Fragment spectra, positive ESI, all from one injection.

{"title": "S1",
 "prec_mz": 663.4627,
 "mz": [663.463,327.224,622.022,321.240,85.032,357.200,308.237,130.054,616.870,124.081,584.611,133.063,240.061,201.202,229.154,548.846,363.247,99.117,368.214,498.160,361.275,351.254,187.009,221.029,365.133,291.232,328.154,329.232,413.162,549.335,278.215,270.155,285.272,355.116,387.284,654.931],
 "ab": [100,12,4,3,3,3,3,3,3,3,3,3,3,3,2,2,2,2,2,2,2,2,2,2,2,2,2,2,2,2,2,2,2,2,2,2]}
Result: Ion formula probably C33H68NaO11+. This ion alone may not settle the call. RT 453 s.

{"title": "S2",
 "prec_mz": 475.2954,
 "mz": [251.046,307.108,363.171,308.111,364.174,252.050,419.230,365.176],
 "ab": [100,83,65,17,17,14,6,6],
 "assignment": ["","C16H20O4P+","C20H28O4P+","","","","",""]}
Result: Ion C28H44O4P+, likely [M+H]+ of C28H43O4P; structure open. Likely class: Organic phosphoric acids and derivatives. RT 487 s.
Structure candidates for C28H43O4P [M+H]+, most likely first: bis(2,4-ditert-butylphenyl) hydrogen phosphate, CC(C)(C)c1ccc(OP(=O)(O)Oc2ccc(C(C)(C)C)cc2C(C)(C)C)c(C(C)(C)C)c1 (30%) | bis(2,6-ditert-butylphenyl) hydrogen phosphate, CC(C)(C)c1cccc(C(C)(C)C)c1OP(=O)(O)Oc1c(C(C)(C)C)cccc1C(C)(C)C (7%) | CC(C)(C)CC(C)(C)c1ccc(OP(=O)(O)Oc2ccc(C(C)(C)CC(C)(C)C)cc2)cc1 (4%) | bis(3,5-ditert-butylphenyl) hydrogen phosphate, CC(C)(C)c1cc(OP(=O)(O)Oc2cc(C(C)(C)C)cc(C(C)(C)C)c2)cc(C(C)(C)C)c1 (3%) | not listed (56%)

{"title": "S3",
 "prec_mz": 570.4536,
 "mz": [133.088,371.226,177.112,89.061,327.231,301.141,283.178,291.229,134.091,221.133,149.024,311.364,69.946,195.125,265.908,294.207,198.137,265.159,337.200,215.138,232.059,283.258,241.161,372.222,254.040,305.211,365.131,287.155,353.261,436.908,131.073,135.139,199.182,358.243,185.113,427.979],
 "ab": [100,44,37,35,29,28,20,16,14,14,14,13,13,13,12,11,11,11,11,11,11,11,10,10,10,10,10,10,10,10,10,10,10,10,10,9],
 "assignment": ["C6H13O3+","C16H35O9+","C8H17O4+","C4H9O2+","","","","C19H31O2+","","C17H17+","C8H5O3+","C22H47+","","","","C17H28NO3+","","","","","","","C17H21O+","C15H34NO9+","","C19H29O3+","","","","","","","","","",""]}
Result: Ion formula probably C29H64NO9+. A better scan would help confirm this. RT 458 s.

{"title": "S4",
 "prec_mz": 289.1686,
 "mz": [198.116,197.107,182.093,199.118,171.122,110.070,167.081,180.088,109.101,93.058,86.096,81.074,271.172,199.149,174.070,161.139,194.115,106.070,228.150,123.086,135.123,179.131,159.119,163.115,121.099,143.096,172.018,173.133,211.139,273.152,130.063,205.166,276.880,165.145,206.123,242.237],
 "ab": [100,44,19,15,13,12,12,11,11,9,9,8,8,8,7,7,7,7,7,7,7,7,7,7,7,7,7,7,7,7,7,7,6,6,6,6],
 "assignment": ["","C13H13N2+ loss of C7H8","","","","","","","C8H13+","","C5H12N+","","","","","","","","","","","","","","C9H13+","","","C13H17+","","","","","","","",""]}
Result: Tentatively DTPD, Cc1ccccc1Nc1ccc(Nc2ccccc2C)cc1 or a related isomer (C20H20N2, [M+H]+). RT 441 s.
Structure candidates for C20H20N2 [M+H]+, most likely first: DTPD, Cc1ccccc1Nc1ccc(Nc2ccccc2C)cc1 (43%) | 1-N,2-N-bis(2-methylphenyl)benzene-1,2-diamine, Cc1ccccc1Nc1ccccc1Nc1ccccc1C (4%) | not listed (53%)

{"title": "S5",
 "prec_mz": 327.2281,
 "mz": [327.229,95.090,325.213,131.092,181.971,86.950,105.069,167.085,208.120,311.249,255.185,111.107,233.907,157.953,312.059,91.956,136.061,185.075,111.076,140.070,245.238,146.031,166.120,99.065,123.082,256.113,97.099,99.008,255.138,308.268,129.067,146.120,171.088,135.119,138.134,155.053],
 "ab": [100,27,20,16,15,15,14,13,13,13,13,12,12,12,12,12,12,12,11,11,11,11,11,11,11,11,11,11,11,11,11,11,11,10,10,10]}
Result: The ion is C20H32NaO2+. This ion alone may not settle the call. Some main peaks are unassigned, so the spectrum may be mixed. RT 474 s.

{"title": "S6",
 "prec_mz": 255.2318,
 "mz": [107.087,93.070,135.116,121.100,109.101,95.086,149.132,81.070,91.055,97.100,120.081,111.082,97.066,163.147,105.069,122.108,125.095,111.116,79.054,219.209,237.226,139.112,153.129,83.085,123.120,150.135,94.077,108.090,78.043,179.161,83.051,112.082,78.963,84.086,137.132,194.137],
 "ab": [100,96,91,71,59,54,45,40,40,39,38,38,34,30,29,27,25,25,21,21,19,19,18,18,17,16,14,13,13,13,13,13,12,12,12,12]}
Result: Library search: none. No confident formula. Precursor loses 2 H2O to 219.209. By mass alone: 111.116 C8H15+, 97.100 C7H13+, 83.085 C6H11+, 83.051 C5H7O+. RT 482 s.

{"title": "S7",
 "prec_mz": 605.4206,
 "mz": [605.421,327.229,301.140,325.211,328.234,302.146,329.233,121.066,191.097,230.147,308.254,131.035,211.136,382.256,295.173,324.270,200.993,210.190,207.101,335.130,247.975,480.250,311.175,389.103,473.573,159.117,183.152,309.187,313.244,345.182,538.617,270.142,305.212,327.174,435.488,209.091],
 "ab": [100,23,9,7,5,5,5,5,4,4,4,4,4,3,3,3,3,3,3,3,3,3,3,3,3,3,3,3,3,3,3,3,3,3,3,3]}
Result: The ion is C30H62NaO10+. This ion alone may not settle the call. RT 433 s.

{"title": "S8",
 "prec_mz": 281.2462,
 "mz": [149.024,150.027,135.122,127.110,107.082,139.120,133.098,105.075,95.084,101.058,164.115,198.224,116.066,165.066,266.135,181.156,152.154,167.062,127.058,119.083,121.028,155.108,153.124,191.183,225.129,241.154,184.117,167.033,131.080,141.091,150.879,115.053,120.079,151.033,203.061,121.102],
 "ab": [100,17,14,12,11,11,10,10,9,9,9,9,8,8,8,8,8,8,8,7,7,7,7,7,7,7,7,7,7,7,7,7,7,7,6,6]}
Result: Ion formula probably C18H33O2+. A better scan would help confirm this. Some main peaks are unassigned, so the spectrum may be mixed. RT 446 s.

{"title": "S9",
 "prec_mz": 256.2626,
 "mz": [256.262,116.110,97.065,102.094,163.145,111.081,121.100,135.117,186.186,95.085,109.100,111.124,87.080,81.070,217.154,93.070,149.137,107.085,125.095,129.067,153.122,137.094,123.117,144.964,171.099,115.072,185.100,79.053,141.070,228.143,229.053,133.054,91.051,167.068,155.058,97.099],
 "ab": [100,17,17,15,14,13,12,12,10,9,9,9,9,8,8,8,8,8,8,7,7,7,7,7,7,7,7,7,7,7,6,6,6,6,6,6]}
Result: Ion formula probably C16H34NO+. A better scan would help confirm this. RT 480 s.

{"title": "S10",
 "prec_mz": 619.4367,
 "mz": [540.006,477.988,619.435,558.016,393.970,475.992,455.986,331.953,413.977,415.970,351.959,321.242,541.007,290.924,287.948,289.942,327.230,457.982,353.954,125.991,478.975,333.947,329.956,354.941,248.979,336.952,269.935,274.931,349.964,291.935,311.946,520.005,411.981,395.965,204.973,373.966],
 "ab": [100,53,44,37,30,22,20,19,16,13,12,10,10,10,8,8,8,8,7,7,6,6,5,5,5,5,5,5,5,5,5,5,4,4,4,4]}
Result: Ion formula probably C31H64NaO10+. This ion alone may not settle the call. Some main peaks are unassigned, so the spectrum may be mixed. RT 455 s.

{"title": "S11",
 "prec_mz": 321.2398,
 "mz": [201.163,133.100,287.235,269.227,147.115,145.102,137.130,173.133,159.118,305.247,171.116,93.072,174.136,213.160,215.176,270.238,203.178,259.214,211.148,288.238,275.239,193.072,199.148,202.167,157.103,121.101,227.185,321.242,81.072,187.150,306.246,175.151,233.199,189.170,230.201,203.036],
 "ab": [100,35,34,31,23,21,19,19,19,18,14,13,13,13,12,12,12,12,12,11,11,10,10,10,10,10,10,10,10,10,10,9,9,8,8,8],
 "assignment": ["C15H21+","C10H13+","","","C11H15+","C11H13+","","C13H17+","C12H15+","","C13H15+","","","","","","C15H23+","","","","C19H31O+ loss of CH2O2","","","","C12H13+","C9H13+","","C20H33O3+ precursor","","C14H19+","","","","","",""]}
Result: Ion formula probably C20H33O3+. RT 445 s.

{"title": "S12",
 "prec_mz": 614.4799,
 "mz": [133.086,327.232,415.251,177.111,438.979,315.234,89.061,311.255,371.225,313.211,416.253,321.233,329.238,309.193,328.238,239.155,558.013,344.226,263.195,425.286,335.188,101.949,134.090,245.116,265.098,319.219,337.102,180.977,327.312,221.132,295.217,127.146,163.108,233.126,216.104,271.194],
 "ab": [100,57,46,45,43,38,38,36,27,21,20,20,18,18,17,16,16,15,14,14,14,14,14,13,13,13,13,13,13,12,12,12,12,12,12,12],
 "assignment": ["C6H13O3+","C22H31O2+","C18H39O10+","C8H17O4+","","C21H31O2+","C4H9O2+","C19H35O3+","C16H35O9+","","","","","C14H29O7+","","","","","","","","","","C15H17O3+","","","","","","C17H17+","","","","","C13H14NO2+",""]}
Result: Ion formula probably C31H68NO10+. A better scan would help confirm this. RT 455 s.

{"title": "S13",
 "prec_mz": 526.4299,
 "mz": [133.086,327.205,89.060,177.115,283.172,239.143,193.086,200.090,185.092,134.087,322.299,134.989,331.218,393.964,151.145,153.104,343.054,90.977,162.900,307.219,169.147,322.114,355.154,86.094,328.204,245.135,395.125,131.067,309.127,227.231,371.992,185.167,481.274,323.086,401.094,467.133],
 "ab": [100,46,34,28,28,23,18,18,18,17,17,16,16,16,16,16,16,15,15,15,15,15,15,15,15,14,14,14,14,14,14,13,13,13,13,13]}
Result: The ion is C27H60NO8+. A better scan would help confirm this. Some main peaks are unassigned, so the spectrum may be mixed. RT 459 s.

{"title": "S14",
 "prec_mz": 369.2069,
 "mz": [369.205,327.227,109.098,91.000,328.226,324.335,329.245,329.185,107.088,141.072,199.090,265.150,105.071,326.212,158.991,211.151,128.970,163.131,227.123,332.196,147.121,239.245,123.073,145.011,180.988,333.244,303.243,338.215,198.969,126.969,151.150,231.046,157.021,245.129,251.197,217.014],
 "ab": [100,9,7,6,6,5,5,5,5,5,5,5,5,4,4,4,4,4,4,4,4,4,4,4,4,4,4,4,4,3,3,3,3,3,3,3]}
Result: Ion formula probably C18H34NaO4S+. This ion alone may not settle the call. RT 477 s.

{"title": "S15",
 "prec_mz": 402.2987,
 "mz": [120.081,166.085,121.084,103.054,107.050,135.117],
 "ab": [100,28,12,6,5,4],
 "assignment": ["C8H10N+","C9H12NO2+","","C8H7+","C7H7O+","C10H15+"]}
Result: A weak lead: FA 16:1 amide of phenylalanine, C25H39NO3, [M+H]+. RT 481 s.

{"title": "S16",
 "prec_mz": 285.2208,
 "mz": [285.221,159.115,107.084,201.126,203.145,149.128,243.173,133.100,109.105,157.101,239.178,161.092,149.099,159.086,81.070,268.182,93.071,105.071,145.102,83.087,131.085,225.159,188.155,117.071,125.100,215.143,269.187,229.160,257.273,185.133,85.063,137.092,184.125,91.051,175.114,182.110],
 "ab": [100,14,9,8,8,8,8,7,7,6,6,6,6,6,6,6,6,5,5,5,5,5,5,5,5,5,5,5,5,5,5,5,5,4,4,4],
 "assignment": ["C20H29O+ precursor","","C8H11+","C14H17O+ loss of C6H12","C14H19O+ loss of C6H10","","C17H23O+ loss of C3H6","C10H13+","","C12H13+","C18H23+ loss of C2H6O","","","","C6H9+","","C7H9+","C8H9+","C11H13+","C6H11+","C10H11+","","","C9H9+","","C15H19O+ loss of C5H10","C19H25O+ loss of CH4","C16H21O+ loss of C4H8","","C14H17+","","","","","C12H15O+",""]}
Result: Ion formula probably C20H29O+. RT 469 s.
Structure candidates for C20H28O [M+H]+, most likely first: Lynestrenol, C#CC1(O)CCC2C3CCC4=CCCCC4C3CCC21C (17%) | CCC1CCC2C3CCC4=CC(=O)CCC4=C3CCC12C (3%) | CCC1(C)CCC2=C1CCC1C3CCC(=O)C=C3CCC21 (3%) | not listed (77%)

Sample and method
Source given for the study: environmental samples
Mass spectrometer: maXis
Preparation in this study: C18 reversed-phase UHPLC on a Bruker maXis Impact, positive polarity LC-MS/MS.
Material: bacterial isolate
Setting: cave
Study: Cave Bacteria Metabolic Profiling
Tags: Cave Bacteria
